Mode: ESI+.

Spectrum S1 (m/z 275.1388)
103.0390 <4> [C4H7O3+]; 156.1385 <19>; 159.1018 <3> [C8H15O3+]; 174.1127 <3>; 184.1333 <9>; 185.1075 <2> [C12H13N2+]; 197.1074 <14> [C13H13N2+]; 211.1234 <6> [C14H15N2+]; 213.1026 <2> [C13H13N2O+]; 214.1073 <2>; 227.1182 <5> [C14H15N2O+]; 230.0813 <5> [C13H12NO3+]; 239.1181 <43> [C15H15N2O+]; 240.1214 <4>; 257.1286 <46> [C15H17N2O2+]; 258.1327 <4>; 258.1702 <32>; 275.1392 <100> [C15H19N2O3+ (precursor)]
Call: C15H19N2O3+; most likely C15H18N2O3 as [M+H]+. No structure assigned. Confidence 0.83. Retention 2.9 min.

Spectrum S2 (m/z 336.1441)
117.0699 <21> [C9H9+]; 120.0809 <8> [C8H10N+]; 146.0813 <10> [C6H12NO3+]; 152.1071 <13> [C9H14NO+]; 173.0600 <12> [C11H9O2+]; 181.0860 <11> [C10H13O3+]; 182.1177 <35> [C10H16NO2+]; 216.1021 <31> [C13H14NO2+]; 227.0916 <11> [C11H15O5+]; 228.1232 <11> [C11H18NO4+]; 231.1230 <12> [C11H19O5+]; 245.1285 <11>; 284.1494 <11>; 300.1234 <20> [C17H18NO4+]; 301.1282 <10>; 302.1600 <100>; 318.1339 <31> [C17H20NO5+]; 336.1444 <19> [C17H22NO6+ (precursor)]
Call: C17H22NO6+; most likely C17H21NO6 as [M+H]+. No structure assigned. Confidence 0.72. Retention 3.0 min.

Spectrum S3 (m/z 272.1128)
113.0234 <7> [C5H5O3+]; 114.0915 <9> [C6H12NO+]; 115.0867 <24>; 132.1021 <7> [C6H14NO2+]; 141.0183 <51> [C6H5O4+]; 155.0704 <35> [C8H11O3+]; 166.0500 <65> [C8H8NO3+]; 180.1020 <17> [C10H14NO2+]; 182.1176 <6> [C10H16NO2+]; 187.1078 <7>; 208.0970 <51> [C11H14NO3+]; 226.1076 <62> [C11H16NO4+]; 226.1804 <8>; 229.1550 <25>; 253.1548 <100>; 254.1025 <7> [C12H16NO5+]; 254.1384 <7>; 254.1582 <25>
Call: C12H18NO6+; most likely C12H17NO6 as [M+H]+. No structure assigned. Confidence 0.90. Retention 3.0 min.

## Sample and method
Sample origin: Actinobacteria bacterium OK006
Mass spectrometer: Q Exactive
Study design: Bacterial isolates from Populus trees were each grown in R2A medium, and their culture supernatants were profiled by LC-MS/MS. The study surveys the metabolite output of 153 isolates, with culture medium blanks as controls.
Run details: material: culture supernatant; method: C18 reverse phase, positive mode, Q Exactive; strain: Actinobacteria bacterium OK006; extract: methanol-water (1:1); medium: R2A
Study: Populus trees 153 microbial isolates
Accession: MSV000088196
